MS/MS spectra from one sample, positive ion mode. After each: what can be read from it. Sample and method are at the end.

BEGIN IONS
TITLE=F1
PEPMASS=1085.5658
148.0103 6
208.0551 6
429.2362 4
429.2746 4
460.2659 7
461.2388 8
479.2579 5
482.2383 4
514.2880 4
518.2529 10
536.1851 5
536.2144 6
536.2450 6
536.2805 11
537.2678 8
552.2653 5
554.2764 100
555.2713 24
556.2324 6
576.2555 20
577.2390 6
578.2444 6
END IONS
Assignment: Best ion formula, uncertain: C52H90N2NaO16S2+. This ion alone may not settle the call. Much of the strong signal is not assigned to this ion. RT = 218 s

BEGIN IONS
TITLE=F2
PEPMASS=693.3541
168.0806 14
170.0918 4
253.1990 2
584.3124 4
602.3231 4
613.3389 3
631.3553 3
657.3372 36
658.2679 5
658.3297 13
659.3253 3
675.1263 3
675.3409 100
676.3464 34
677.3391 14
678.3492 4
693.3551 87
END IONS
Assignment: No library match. No confident formula. Neutral losses: H2O to 675.3409, 2 H2O to 657.3372. RT = 224 s

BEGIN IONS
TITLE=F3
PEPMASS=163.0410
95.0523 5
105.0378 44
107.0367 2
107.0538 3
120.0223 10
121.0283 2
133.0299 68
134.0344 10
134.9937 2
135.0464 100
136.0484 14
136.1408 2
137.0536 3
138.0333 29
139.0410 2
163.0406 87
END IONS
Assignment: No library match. No confident formula. Neutral losses: CO to 135.0464, CH2O to 133.0299. RT = 240 s

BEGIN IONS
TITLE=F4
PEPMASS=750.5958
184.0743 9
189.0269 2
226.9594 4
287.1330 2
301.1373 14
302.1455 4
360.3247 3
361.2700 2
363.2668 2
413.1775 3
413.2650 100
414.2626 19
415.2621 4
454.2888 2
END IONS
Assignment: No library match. Candidate ion formulas, none certain: C41H85NO8P+, score 0.32. RT = 496 s

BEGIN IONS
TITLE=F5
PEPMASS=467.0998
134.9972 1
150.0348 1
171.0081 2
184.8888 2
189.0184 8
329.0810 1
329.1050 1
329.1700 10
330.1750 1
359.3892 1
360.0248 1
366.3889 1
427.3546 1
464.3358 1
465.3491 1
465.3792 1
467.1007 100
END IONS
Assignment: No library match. Candidate ion formulas, none certain: C15H29KN2O8PS+, score 0.12. RT = 531 s

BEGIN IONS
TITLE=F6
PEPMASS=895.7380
226.9548 3
319.2185 23
320.2263 4
321.2388 8
322.2435 2
339.2872 1
577.5180 4
578.4933 1
599.4937 3
600.4943 1
601.5007 1 C35H69O7+
613.3557 1
613.4738 8 C37H66NaO5+
614.4808 3
615.4976 6
616.5045 3
639.4958 8 C39H68NaO5+
640.5027 4
641.5116 8
642.5050 4
643.4833 1
895.7358 100 C55H100NaO7+ (precursor)
END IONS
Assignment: Best ion formula, uncertain: C55H100NaO7+. RT = 629 s

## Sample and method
Source given for the study: animalia
MS platform: maXis
Preparation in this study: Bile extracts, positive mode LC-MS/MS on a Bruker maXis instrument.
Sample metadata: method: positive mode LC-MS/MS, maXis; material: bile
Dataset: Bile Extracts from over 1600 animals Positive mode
Keywords: Bile Acids, Animals, Bile Salts
Accession: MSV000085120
